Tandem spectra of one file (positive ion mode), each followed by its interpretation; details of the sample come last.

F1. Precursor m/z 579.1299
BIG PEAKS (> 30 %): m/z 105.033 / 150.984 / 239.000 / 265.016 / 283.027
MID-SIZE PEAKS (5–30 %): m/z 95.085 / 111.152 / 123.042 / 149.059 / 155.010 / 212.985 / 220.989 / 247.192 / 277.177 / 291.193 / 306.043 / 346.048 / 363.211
Low-mass fragments fit 95.085 C7H11+. Eluted at 294 s.

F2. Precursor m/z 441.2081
BIG PEAKS (> 30 %): m/z 441.210 [C20H34NaO9+ (precursor)]
MID-SIZE PEAKS (5–30 %): m/z 67.055 [C5H7+] / 81.070 [C6H9+] / 85.029 [C4H5O2+] / 95.086 [C7H11+] / 107.086 [C8H11+] / 109.101 [C8H13+] / 121.101 [C9H13+] / 125.096 [C8H13O+] / 135.117 [C10H15+] / 145.101 [C11H13+] / 147.116 [C11H15+] / 149.060 [C9H9O2+] / 149.132 [C11H17+] / 201.163 [C15H21+] / 400.077
SMALL PEAKS (≤ 5 %): m/z 83.086 [C6H11+] / 93.070 [C7H9+]
Best ion formula, uncertain: C20H34NaO9+. This scan alone may not settle the call. Eluted at 294 s.

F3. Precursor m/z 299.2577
BIG PEAKS (> 30 %): m/z 57.070 [C4H9+] / 69.070 [C5H9+] / 71.086 [C5H11+] / 81.070 [C6H9+] / 83.086 [C6H11+] / 95.086 [C7H11+] / 97.101 [C7H13+] / 109.101 [C8H13+] / 245.226 [C18H29+ (3 H2O lost)] / 268.264
MID-SIZE PEAKS (5–30 %): m/z 55.055 [C4H7+] / 67.055 [C5H7+] / 111.117 [C8H15+] / 121.101 [C9H13+] / 123.117 [C9H15+] / 133.101 [C10H13+] / 141.127 [C9H17O+] / 263.236 [C18H31O+ (2 H2O lost)]
The ion is C18H35O3+. Eluted at 295 s.
Chance of each structure for C18H34O3 [M+H]+: FA 18:1+1O, CCCCCCCCC1OC1CCCCCCCC(=O)O (0.23); something else (0.77)

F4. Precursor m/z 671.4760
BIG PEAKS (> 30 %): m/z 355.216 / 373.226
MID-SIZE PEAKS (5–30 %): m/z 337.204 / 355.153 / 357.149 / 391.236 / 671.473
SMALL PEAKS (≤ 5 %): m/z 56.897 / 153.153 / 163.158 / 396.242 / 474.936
Formula candidates: C36H68N2O7P+ (score 0.23, explains 81%). Eluted at 297 s.

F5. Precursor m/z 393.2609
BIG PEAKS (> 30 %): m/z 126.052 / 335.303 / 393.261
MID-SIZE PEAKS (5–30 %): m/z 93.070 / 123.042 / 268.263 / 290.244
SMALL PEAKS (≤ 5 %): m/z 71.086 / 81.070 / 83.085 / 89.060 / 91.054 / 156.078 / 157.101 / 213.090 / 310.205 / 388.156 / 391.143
Best ion formula, uncertain: C21H38NaO5+. This ion alone may not settle the call. Eluted at 299 s.

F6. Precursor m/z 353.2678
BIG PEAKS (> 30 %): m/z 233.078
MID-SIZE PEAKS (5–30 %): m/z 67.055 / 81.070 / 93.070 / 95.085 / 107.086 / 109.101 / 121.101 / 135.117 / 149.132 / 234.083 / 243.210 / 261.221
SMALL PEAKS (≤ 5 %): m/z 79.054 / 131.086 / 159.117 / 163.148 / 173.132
Best ion formula, uncertain: C21H37O4+. This ion alone may not settle the call. Some main peaks are unassigned, so the spectrum may be mixed. Eluted at 299 s.

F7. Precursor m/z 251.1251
BIG PEAKS (> 30 %): m/z 251.125 [C12H20NaO4+ (precursor)]
MID-SIZE PEAKS (5–30 %): m/z 57.070 [C4H9+] / 67.054 [C5H7+] / 81.070 [C6H9+] / 93.070 [C7H9+] / 95.086 [C7H11+] / 109.101 [C8H13+] / 121.101 [C9H13+] / 135.117 [C10H15+] / 169.159 / 195.102 [C11H15O3+ (CH5NaO lost)] / 233.153
SMALL PEAKS (≤ 5 %): m/z 57.034 [C3H5O+] / 69.070 [C5H9+] / 71.086 [C5H11+] / 85.065 [C5H9O+] / 107.086 [C8H11+] / 147.117 [C11H15+]
C12H20NaO4+; most likely C12H20O4 as [M+Na]+. No structure assigned. Eluted at 303 s.

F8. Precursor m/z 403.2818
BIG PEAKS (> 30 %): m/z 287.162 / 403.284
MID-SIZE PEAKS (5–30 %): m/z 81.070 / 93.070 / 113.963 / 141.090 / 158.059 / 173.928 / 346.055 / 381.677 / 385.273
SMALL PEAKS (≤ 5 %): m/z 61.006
Best ion formula, uncertain: C20H39N2O6+. This scan alone may not settle the call. Eluted at 304 s.

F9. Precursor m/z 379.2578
BIG PEAKS (> 30 %): m/z 379.254
MID-SIZE PEAKS (5–30 %): m/z 151.048 / 152.032 / 169.058 / 362.229
SMALL PEAKS (≤ 5 %): m/z 57.070 / 71.086 / 81.070 / 89.060 / 95.085 / 99.044 / 123.052 / 125.096 / 133.086 / 147.117 / 159.117 / 338.108 / 355.336
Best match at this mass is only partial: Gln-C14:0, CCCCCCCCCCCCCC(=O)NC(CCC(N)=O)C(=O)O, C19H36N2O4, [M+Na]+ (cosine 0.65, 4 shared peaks). Low-mass fragments fit 159.117 C12H15+, 147.117 C11H15+, 133.086 C6H13O3+, 125.096 C8H13O+, 99.044 C5H7O2+, 95.085 C7H11+, 89.060 C4H9O2+, 81.070 C6H9+, 71.086 C5H11+, 57.070 C4H9+. Eluted at 304 s.

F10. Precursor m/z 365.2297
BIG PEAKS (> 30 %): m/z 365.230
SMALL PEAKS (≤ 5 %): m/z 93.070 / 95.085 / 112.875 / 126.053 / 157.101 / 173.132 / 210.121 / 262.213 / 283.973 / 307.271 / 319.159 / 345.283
Best ion formula, uncertain: C19H34NaO5+. This scan alone may not settle the call. Eluted at 304 s.

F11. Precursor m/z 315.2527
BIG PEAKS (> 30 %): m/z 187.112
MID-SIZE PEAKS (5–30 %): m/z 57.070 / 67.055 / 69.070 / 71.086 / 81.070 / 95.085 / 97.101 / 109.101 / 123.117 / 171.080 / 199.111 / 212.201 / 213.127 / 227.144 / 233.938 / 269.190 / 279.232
C18H35O4+; most likely C18H34O4 as [M+H]+. No structure assigned. Eluted at 305 s.

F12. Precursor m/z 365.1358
BIG PEAKS (> 30 %): m/z 163.075 [C10H11O2+] / 365.136 [C20H22NaO5+ (precursor)]
MID-SIZE PEAKS (5–30 %): m/z 57.070 [C4H9+] / 81.070 [C6H9+] / 95.086 [C7H11+] / 105.033 [C7H5O+] / 126.052 / 149.059 [C9H9O2+] / 307.272 / 319.225
SMALL PEAKS (≤ 5 %): m/z 89.060 / 99.044 [C5H7O2+] / 106.076 / 145.101 [C11H13+]
[M+Na]+ of C20H22O5; best candidate, uncertain: Di(propylene glycol) dibenzoate, CC(COCC(C)OC(=O)c1ccccc1)OC(=O)c1ccccc1. Eluted at 307 s.
Chance of each structure for C20H22O5 [M+Na]+: Di(propylene glycol) dibenzoate, CC(COCC(C)OC(=O)c1ccccc1)OC(=O)c1ccccc1 (0.53); 3-(3-benzoyloxypropoxy)propyl benzoate, O=C(OCCCOCCCOC(=O)c1ccccc1)c1ccccc1 (0.07); something else (0.40)

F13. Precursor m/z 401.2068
BIG PEAKS (> 30 %): m/z 401.206 [C22H29N2O5+ (precursor)]
MID-SIZE PEAKS (5–30 %): m/z 345.143 [C18H21N2O5+ (C4H8 lost)]
SMALL PEAKS (≤ 5 %): m/z 54.060 / 59.910 / 69.070 [C5H9+] / 76.911 / 83.086 [C6H11+] / 107.085 [C8H11+] / 121.101 [C9H13+] / 135.116 [C10H15+] / 271.070 [C14H11N2O4+] / 289.082 [C14H13N2O5+]
Best ion formula, uncertain: C22H29N2O5+. This ion alone may not settle the call. Eluted at 308 s.

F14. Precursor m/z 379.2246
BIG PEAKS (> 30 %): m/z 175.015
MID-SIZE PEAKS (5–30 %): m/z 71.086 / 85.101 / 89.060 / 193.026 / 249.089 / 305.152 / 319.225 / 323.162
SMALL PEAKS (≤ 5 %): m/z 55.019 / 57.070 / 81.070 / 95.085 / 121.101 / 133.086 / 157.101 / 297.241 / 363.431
Formula candidates: C18H36O6P+ (score 0.15, explains 83%). Low-mass fragments fit 89.060 C4H9O2+, 85.101 C6H13+, 71.086 C5H11+. Eluted at 308 s.

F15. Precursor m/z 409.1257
BIG PEAKS (> 30 %): m/z 409.127 [C21H22NaO7+ (precursor)]
MID-SIZE PEAKS (5–30 %): m/z 57.070 [C4H9+] / 69.070 [C5H9+] / 71.086 [C5H11+] / 81.070 [C6H9+] / 85.029 [C4H5O2+] / 89.060 [C4H9O2+] / 93.070 [C7H9+] / 95.086 [C7H11+] / 105.069 [C8H9+] / 107.086 [C8H11+] / 109.101 [C8H13+] / 123.116 [C9H15+] / 133.100 [C10H13+] / 145.102 [C11H13+] / 157.102 [C12H13+] / 257.043 / 347.189
Best ion formula, uncertain: C21H22NaO7+. This scan alone may not settle the call. Eluted at 309 s.

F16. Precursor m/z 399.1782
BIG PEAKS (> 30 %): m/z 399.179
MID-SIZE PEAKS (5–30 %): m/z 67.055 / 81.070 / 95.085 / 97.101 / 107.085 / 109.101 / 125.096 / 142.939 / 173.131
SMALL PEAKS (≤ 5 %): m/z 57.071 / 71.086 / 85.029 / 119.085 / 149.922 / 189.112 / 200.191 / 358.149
Low-mass fragments fit 125.096 C8H13O+, 119.085 C9H11+, 109.101 C8H13+, 107.085 C8H11+, 97.101 C7H13+, 95.085 C7H11+, 85.029 C4H5O2+, 81.070 C6H9+, 71.086 C5H11+, 67.055 C5H7+. Eluted at 311 s.

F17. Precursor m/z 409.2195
BIG PEAKS (> 30 %): m/z 409.218 [C20H34NaO7+ (precursor)]
MID-SIZE PEAKS (5–30 %): m/z 57.070 [C4H9+] / 69.070 [C5H9+] / 81.070 [C6H9+] / 95.086 [C7H11+] / 109.101 [C8H13+] / 121.101 [C9H13+] / 133.101 [C10H13+] / 145.101 [C11H13+] / 157.101 [C12H13+] / 159.117 [C12H15+] / 169.101 [C13H13+] / 185.132 [C14H17+] / 257.045 / 307.152 [C15H24NaO5+] / 335.146 [C16H24NaO6+ (C4H10O lost)]
SMALL PEAKS (≤ 5 %): m/z 89.060 [C4H9O2+] / 149.133 [C11H17+]
C20H34NaO7+; most likely C20H34O7 as [M+Na]+. No structure assigned. Eluted at 312 s.

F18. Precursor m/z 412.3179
BIG PEAKS (> 30 %): m/z 113.071 [C5H9N2O+] / 159.076 [C6H11N2O3+] / 371.163 / 395.290 [C22H39N2O4+ (NH3 lost)]
MID-SIZE PEAKS (5–30 %): m/z 67.055 [C5H7+] / 69.070 [C5H9+] / 70.065 [C4H8N+] / 81.070 [C6H9+] / 83.086 [C6H11+] / 93.070 [C7H9+] / 95.085 [C7H11+] / 97.101 [C7H13+] / 114.055 [C5H8NO2+] / 115.087 [C5H11N2O+] / 121.101 [C9H13+] / 135.117 [C10H15+] / 219.210 [C16H27+] / 412.312 [C22H42N3O4+ (precursor)]
A weak lead: FA 16:1 amide of citrulline, C22H41N3O4, [M+H]+. Eluted at 314 s.

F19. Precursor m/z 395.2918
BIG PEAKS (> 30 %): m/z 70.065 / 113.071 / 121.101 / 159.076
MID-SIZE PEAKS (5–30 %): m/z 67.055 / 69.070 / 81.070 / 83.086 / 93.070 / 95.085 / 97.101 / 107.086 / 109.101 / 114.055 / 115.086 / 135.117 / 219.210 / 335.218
Low-mass fragments fit 159.076 C6H11N2O3+, 135.117 C10H15+, 121.101 C9H13+, 115.086 C5H11N2O+, 114.055 C5H8NO2+, 113.071 C5H9N2O+, 109.101 C8H13+, 107.086 C8H11+, 97.101 C7H13+, 95.085 C7H11+, 93.070 C7H9+, 83.086 C6H11+, 81.070 C6H9+, 70.065 C4H8N+, 69.070 C5H9+, 67.055 C5H7+. Eluted at 315 s.

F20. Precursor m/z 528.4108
BIG PEAKS (> 30 %): m/z 89.060 [C4H9O2+] / 133.086 [C6H13O3+]
MID-SIZE PEAKS (5–30 %): m/z 57.070 [C4H9+] / 71.086 [C5H11+] / 85.101 [C6H13+] / 87.044 [C4H7O2+] / 119.086 [C9H11+] / 177.112 [C8H17O4+] / 371.227 [C16H35O9+]
SMALL PEAKS (≤ 5 %): m/z 54.920 / 73.065 / 107.070 / 131.070 / 250.989 / 343.118
[M+NH4]+ of C26H54O9; a weak lead is CCCCCCCCCCOCCOCCOCCOCCOCCOCCOCCOCCO or something close to it. Likely class: Organooxygen compounds. Eluted at 316 s.
Chance of each structure for C26H54O9 [M+NH4]+: CCCCCCCCCCOCCOCCOCCOCCOCCOCCOCCOCCO (0.70); something else (0.30)

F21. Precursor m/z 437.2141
BIG PEAKS (> 30 %): m/z 437.213 [C21H34NaO8+ (precursor)]
MID-SIZE PEAKS (5–30 %): m/z 57.070 [C4H9+] / 85.101 [C6H13+] / 89.060 [C4H9O2+] / 123.116 [C9H15+] / 263.088 [C12H16NaO5+]
SMALL PEAKS (≤ 5 %): m/z 67.055 [C5H7+] / 69.070 [C5H9+] / 71.086 [C5H11+] / 81.070 [C6H9+] / 95.085 [C7H11+] / 107.086 [C8H11+] / 109.101 [C8H13+] / 120.963 / 133.086 [C6H13O3+] / 133.101 [C10H13+] / 193.047 [C8H10NaO4+] / 381.152 [C17H26NaO8+ (C4H8 lost)]
Best ion formula, uncertain: C21H34NaO8+. This scan alone may not settle the call. Eluted at 317 s.

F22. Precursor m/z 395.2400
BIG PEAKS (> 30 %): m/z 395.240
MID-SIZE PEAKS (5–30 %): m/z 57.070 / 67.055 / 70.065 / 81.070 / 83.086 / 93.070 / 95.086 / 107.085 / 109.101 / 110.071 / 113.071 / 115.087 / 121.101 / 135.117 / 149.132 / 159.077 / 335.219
Losses from the precursor: C2H4O2 to 335.219. Low-mass fragments fit 149.132 C11H17+, 135.117 C10H15+, 121.101 C9H13+, 115.087 C5H11N2O+, 113.071 C5H9N2O+, 110.071 C5H8N3+, 109.101 C8H13+, 107.085 C8H11+, 95.086 C7H11+, 93.070 C7H9+, 83.086 C6H11+, 81.070 C6H9+, 70.065 C4H8N+, 67.055 C5H7+, 57.070 C4H9+. Eluted at 317 s.

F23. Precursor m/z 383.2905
BIG PEAKS (> 30 %): m/z 129.066 [C5H9N2O2+] / 130.050 [C5H8NO3+] / 147.076 [C5H11N2O3+]
MID-SIZE PEAKS (5–30 %): m/z 81.070 [C6H9+] / 83.060 [C4H7N2+] / 84.044 [C4H6NO+] / 101.071 [C4H9N2O+] / 111.081 [C7H11O+] / 121.101 [C9H13+] / 135.117 [C10H15+] / 219.211 [C16H27+] / 237.221 [C16H29O+] / 254.248 [C16H32NO+]
SMALL PEAKS (≤ 5 %): m/z 67.055 [C5H7+] / 83.086 [C6H11+] / 95.085 / 109.101 [C8H13+] / 159.076 [C6H11N2O3+]
A weak lead: FA 16:1 amide of glutamine, C21H38N2O4, [M+H]+. Eluted at 317 s.

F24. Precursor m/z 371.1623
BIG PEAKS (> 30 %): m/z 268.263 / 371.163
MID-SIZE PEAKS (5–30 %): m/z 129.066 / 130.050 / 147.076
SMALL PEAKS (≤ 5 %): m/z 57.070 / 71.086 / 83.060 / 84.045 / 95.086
Low-mass fragments fit 147.076 C5H11N2O3+, 130.050 C5H8NO3+, 129.066 C5H9N2O2+. Eluted at 318 s.

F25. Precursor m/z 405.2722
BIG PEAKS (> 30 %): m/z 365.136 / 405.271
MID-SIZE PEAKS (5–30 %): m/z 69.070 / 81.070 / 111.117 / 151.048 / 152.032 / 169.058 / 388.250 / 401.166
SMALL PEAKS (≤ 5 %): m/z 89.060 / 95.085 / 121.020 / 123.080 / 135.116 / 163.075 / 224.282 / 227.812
The ion is C21H38N2NaO4+. Eluted at 318 s.

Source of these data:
Organism: Homo sapiens
Instrument: Q Exactive
Sample: time: day 6; extract: ethanol-water (1:1); treatment: bacteriophage therapy with antibiotics; clinical group: Staphylococcus aureus device infection; method: C18 reverse phase, positive ESI, Q Exactive; material: skin swab
Study: Bacteriophage
